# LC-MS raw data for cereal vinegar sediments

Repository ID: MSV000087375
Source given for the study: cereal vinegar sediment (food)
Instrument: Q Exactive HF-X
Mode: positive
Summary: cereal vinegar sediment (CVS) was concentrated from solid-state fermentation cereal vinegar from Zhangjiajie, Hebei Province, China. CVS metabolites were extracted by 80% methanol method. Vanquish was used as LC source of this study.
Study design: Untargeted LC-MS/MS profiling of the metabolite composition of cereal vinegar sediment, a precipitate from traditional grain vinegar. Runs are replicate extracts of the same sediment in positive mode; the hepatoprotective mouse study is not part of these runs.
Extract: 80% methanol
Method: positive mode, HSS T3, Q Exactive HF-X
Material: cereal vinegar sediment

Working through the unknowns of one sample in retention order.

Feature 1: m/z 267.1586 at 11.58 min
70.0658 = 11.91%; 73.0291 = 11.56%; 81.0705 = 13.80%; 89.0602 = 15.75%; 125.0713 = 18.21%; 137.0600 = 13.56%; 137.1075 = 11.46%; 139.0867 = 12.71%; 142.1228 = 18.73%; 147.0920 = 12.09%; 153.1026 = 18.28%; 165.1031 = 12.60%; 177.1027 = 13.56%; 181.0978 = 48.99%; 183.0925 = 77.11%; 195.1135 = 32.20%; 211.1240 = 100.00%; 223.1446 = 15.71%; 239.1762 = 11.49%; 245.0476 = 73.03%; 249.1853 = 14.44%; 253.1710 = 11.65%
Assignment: By mass alone: 147.0920 C9H11N2+, 142.1228 C8H16NO+, 137.1075 C8H13N2+, 89.0602 C4H9O2+, 81.0705 C6H9+, 73.0291 C3H5O2+, 70.0658 C4H8N+. Often a marker: 89.0602 (polyethylene glycol unit); isomers are possible.

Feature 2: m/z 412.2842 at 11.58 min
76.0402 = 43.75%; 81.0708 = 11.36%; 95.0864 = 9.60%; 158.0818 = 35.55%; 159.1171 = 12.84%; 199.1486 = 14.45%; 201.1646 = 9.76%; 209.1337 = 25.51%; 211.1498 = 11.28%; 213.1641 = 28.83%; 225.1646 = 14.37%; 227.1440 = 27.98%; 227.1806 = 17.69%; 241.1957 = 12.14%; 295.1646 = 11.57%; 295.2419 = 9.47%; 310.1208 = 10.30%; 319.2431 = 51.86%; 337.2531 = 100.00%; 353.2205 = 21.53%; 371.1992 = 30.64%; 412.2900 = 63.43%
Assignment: Ranked ion formulas (unconfirmed): C26H38NO3+, score 0.87. Under C26H38NO3+: peaks explained: 337.2531 C24H33O+, 319.2431 C24H31+, 241.1957 C18H25+, 227.1806 C17H23+, 227.1440 C16H19O+, 225.1646 C17H21+, 213.1641 C16H21+, 211.1498 C16H19+, 209.1337 C16H17+, 201.1646 C15H21+, 199.1486 C15H19+, 159.1171 C12H15+, 158.0818 C7H12NO3+, 95.0864 C7H11+, 81.0708 C6H9+, 76.0402 C2H6NO2+. Losses from the precursor: C2H5NO2 to 337.2531.

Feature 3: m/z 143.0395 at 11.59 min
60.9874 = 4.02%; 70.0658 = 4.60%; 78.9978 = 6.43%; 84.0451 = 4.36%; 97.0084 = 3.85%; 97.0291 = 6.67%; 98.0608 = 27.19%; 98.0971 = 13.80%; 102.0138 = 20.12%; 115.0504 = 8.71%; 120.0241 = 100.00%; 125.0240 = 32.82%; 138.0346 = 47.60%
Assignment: By mass alone: 98.0608 C5H8NO+.

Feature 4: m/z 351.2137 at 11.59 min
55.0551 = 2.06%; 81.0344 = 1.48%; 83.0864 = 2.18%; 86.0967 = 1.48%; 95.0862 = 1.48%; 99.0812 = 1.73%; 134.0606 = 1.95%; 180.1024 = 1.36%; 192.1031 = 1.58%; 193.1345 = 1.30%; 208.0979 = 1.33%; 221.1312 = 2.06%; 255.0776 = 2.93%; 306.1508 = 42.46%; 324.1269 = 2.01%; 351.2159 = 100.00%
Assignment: Ion formula probably C18H32NaO5+. Another ion of the same compound would help confirm this.

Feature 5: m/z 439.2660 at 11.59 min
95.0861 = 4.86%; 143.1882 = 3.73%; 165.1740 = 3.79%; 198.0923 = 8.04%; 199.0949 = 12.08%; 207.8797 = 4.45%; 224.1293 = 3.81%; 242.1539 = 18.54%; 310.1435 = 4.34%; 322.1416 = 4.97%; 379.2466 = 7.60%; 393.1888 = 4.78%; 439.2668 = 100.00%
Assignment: Losses from the precursor: C2H4O2 to 379.2466. By mass alone: 95.0861 C7H11+.

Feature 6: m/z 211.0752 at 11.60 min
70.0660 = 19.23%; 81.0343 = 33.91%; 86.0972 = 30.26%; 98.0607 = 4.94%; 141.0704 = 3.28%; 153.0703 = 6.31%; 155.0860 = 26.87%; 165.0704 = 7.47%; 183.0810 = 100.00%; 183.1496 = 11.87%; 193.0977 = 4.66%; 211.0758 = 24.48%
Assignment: Losses from the precursor: CO to 183.0810. By mass alone: 155.0860 C12H11+, 86.0972 C5H12N+, 81.0343 C5H5O+, 70.0660 C4H8N+. Often a marker: 86.0972 (leucine or isoleucine immonium), 70.0660 (proline immonium); isomers are possible.

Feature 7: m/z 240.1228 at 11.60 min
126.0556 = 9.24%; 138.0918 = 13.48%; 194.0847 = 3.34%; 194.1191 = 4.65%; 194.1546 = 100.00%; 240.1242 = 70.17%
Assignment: Ion formula probably C12H18NO4+.

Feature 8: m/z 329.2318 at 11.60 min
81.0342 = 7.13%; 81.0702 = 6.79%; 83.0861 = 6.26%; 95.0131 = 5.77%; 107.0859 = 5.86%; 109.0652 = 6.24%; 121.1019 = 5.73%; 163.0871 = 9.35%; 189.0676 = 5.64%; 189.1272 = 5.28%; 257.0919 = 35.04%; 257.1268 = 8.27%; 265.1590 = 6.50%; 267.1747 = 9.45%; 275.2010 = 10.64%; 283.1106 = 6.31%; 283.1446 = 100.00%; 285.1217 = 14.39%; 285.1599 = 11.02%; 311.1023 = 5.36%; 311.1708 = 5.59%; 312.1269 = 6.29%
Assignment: Ion formula probably C18H33O5+. A better scan would help confirm this.

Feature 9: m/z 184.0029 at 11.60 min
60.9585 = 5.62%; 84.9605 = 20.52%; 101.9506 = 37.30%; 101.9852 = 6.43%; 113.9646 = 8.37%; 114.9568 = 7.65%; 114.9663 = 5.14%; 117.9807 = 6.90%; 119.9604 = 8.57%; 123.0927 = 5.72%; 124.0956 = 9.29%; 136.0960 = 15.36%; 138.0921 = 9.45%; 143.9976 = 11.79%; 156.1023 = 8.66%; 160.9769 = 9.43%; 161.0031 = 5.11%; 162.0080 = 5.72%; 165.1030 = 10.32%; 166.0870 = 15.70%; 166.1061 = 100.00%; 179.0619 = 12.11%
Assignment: No confident match or formula.

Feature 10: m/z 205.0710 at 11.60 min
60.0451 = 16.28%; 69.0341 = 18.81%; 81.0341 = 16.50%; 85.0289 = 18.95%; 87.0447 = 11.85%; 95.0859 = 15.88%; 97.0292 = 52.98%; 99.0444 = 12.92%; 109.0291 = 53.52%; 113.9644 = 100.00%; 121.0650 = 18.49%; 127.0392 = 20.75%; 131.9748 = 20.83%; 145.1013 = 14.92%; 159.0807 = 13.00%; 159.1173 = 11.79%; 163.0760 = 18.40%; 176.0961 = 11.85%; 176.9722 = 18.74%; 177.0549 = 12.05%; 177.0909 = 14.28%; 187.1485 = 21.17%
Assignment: Ion formula probably C8H13O6+.

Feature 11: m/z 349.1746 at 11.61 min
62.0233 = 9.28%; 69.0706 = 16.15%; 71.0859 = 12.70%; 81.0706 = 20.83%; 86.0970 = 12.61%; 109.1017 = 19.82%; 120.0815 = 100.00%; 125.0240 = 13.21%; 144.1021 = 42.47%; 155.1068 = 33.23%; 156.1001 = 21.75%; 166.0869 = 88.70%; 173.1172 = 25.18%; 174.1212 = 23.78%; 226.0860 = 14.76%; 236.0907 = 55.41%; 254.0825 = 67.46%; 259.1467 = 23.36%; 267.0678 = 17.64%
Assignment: By mass alone: 125.0240 C6H5O3+, 120.0815 C8H10N+, 109.1017 C8H13+, 86.0970 C5H12N+, 81.0706 C6H9+, 71.0859 C5H11+, 69.0706 C5H9+. Often a marker: 120.0815 (phenylalanine immonium); isomers are possible.

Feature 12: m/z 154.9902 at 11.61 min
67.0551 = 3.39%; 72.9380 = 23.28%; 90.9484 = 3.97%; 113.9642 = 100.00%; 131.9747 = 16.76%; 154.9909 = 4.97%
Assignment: Likely inorganic or metal-containing ion.

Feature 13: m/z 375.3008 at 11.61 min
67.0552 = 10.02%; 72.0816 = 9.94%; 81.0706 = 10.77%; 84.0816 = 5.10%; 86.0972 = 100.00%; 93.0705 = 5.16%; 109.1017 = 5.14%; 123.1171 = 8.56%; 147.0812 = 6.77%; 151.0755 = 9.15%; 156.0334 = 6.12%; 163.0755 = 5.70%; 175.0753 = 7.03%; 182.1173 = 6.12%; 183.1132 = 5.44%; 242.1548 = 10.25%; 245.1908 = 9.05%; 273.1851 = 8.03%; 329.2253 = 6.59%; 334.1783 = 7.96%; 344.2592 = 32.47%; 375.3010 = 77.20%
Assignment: Ranked ion formulas (unconfirmed): C23H39N2O2+, score 0.48. Losses from the precursor: CH5N to 344.2592. By mass alone: 123.1171 C9H15+, 109.1017 C8H13+, 93.0705 C7H9+, 86.0972 C5H12N+, 84.0816 C5H10N+, 81.0706 C6H9+, 72.0816 C4H10N+. Often a marker: 86.0972 (leucine or isoleucine immonium); isomers are possible.

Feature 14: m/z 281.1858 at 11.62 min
70.0659 = 7.86% (C4H8N+); 86.0972 = 54.39% (C5H12N+); 87.1005 = 29.44%; 95.0860 = 8.74% (C7H11+); 109.0289 = 9.86% (C6H5O2+); 109.1020 = 8.08% (C8H13+); 132.1022 = 12.36% (C6H14NO2+); 134.0602 = 12.72% (C8H8NO+); 135.0442 = 8.99% (C8H7O2+); 135.0922 = 7.90% (C8H11N2+); 136.0477 = 10.57%; 156.1389 = 40.92% (C9H18NO+); 161.0606 = 8.65%; 162.0551 = 10.02%; 165.1030 = 13.38% (C9H13N2O+); 166.1229 = 7.61% (C10H16NO+); 177.1029 = 26.81% (C10H13N2O+); 194.1182 = 8.03% (C11H16NO2+); 195.1133 = 91.36% (C10H15N2O2+); 221.1296 = 7.95% (C12H17N2O2+); 235.1528 = 11.80%; 281.1877 = 100.00% (C15H25N2O3+ (precursor))
Assignment: The ion is C15H25N2O3+. A better scan would help confirm this.

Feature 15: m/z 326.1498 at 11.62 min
162.0546 = 4.84%; 166.1228 = 3.37%; 167.1264 = 5.40%; 168.1024 = 6.87% (C9H14NO2+); 181.1419 = 3.81%; 185.0601 = 3.44%; 199.0874 = 30.00% (C12H11N2O+); 209.0715 = 14.73% (C13H9N2O+); 215.0710 = 4.93% (C13H11O3+); 227.0823 = 100.00% (C13H11N2O2+); 228.0852 = 4.90%; 253.1322 = 3.69%; 280.0974 = 7.87% (C17H14NO3+); 280.1455 = 32.71% (C17H18N3O+); 281.1268 = 10.06%; 326.1488 = 32.08% (C18H20N3O3+ (precursor))
Assignment: Tentatively Cc1nc(C(=O)NC(C(=O)O)C(C)C)cc2c1[nH]c1ccccc12 (C18H19N3O3, [M+H]+).
Chance of each structure for C18H19N3O3 [M+H]+: Cc1nc(C(=O)NC(C(=O)O)C(C)C)cc2c1[nH]c1ccccc12, p=0.57; something else, p=0.43

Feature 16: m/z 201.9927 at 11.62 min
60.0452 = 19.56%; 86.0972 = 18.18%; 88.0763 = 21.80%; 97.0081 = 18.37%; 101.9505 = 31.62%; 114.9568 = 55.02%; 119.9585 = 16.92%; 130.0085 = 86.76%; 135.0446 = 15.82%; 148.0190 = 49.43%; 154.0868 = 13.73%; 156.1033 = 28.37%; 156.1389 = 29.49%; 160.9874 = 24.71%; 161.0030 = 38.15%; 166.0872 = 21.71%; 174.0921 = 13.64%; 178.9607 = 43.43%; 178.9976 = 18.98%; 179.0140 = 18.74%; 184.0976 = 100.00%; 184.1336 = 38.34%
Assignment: No confident match or formula.

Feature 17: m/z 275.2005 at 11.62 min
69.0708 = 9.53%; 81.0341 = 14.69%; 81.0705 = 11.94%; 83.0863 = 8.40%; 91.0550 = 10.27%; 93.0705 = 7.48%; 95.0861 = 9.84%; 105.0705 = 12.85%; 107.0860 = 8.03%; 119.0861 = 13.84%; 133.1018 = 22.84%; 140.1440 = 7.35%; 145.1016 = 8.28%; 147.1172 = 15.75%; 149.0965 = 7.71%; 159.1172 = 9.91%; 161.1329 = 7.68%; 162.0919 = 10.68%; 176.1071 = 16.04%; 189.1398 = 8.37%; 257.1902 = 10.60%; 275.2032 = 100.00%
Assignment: Losses from the precursor: H2O to 257.1902. By mass alone: 161.1329 C12H17+, 159.1172 C12H15+, 149.0965 C10H13O+, 147.1172 C11H15+, 145.1016 C11H13+, 140.1440 C9H18N+, 133.1018 C10H13+, 119.0861 C9H11+, 107.0860 C8H11+, 105.0705 C8H9+, 95.0861 C7H11+, 93.0705 C7H9+, 91.0550 C7H7+, 83.0863 C6H11+, 81.0705 C6H9+, 81.0341 C5H5O+, 69.0708 C5H9+. Often a marker: 91.0550 (benzyl or tropylium); isomers are possible.

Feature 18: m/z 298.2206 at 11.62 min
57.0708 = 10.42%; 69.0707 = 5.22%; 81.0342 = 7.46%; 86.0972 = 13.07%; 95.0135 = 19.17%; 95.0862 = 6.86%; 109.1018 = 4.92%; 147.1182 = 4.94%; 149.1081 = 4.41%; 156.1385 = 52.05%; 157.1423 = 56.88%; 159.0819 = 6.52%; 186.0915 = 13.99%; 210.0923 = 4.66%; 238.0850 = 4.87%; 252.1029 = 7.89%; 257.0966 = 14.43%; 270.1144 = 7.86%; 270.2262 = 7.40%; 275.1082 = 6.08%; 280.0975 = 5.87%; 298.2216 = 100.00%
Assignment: Losses from the precursor: CO to 270.2262. By mass alone: 109.1018 C8H13+, 95.0862 C7H11+, 95.0135 C5H3O2+, 86.0972 C5H12N+, 81.0342 C5H5O+, 69.0707 C5H9+. Often a marker: 86.0972 (leucine or isoleucine immonium); isomers are possible.

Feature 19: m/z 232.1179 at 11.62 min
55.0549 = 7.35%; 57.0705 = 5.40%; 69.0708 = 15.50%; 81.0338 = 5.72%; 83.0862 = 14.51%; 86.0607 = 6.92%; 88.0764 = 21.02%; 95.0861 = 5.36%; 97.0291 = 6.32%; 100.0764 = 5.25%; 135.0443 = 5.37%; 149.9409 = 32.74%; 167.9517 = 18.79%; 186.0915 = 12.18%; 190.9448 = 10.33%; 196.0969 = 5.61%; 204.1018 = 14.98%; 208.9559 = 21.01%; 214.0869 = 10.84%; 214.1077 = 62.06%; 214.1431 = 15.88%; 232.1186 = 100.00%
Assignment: Ion formula probably C10H18NO5+.

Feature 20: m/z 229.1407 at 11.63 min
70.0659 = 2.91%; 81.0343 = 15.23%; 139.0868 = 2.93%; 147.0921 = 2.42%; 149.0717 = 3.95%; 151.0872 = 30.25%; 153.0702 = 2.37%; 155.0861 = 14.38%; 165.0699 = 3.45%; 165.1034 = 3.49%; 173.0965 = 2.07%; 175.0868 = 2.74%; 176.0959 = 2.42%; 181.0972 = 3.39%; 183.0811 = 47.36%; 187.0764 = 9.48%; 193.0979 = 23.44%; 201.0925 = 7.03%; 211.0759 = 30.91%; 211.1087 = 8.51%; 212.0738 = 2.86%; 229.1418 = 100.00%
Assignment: No annotation.

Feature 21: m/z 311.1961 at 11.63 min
69.0706 = 14.17% (C5H9+); 72.0816 = 18.52% (C4H10N+); 81.0341 = 9.67% (C5H5O+); 81.0704 = 14.62% (C6H9+); 86.0604 = 14.82% (C4H8NO+); 86.0972 = 80.22% (C5H12N+); 95.0858 = 11.86% (C7H11+); 132.1023 = 10.88% (C6H14NO2+); 138.0557 = 9.99% (C7H8NO2+); 142.0503 = 11.99% (C6H8NO3+); 152.1074 = 100.00% (C9H14NO+); 154.1228 = 35.08% (C9H16NO+); 170.1177 = 14.21% (C9H16NO2+); 194.1173 = 18.27%; 195.1210 = 17.83%; 198.1131 = 48.32% (C10H16NO3+); 213.0670 = 23.00%; 247.0486 = 21.83%; 266.1304 = 26.76%; 267.1748 = 13.93%; 275.2012 = 12.30%; 293.2116 = 13.72%
Assignment: Ion formula probably C16H27N2O4+. This spectrum alone may not be enough to confirm it.

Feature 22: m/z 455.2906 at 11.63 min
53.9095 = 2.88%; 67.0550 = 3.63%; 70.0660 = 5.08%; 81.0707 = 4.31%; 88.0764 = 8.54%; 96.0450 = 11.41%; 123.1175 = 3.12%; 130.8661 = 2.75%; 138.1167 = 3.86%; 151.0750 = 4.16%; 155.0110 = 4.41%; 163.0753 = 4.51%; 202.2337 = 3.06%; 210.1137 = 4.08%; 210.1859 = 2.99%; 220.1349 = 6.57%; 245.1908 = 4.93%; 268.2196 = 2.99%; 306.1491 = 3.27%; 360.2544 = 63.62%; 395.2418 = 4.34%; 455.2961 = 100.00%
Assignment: Ranked ion formulas (unconfirmed): C27H39N2O4+, score 0.57. If right, neutral C27H38N2O4, [M+H]+. Under C27H39N2O4+: fragments: 360.2544 C22H34NO3+, 245.1908 C17H25O+, 220.1349 C13H18NO2+, 210.1859 C13H24NO+, 210.1137 C11H16NO3+, 163.0753 C10H11O2+, 123.1175 C9H15+, 96.0450 C5H6NO+, 88.0764 C4H10NO+, 81.0707 C6H9+, 70.0660 C4H8N+, 67.0550 C5H7+.
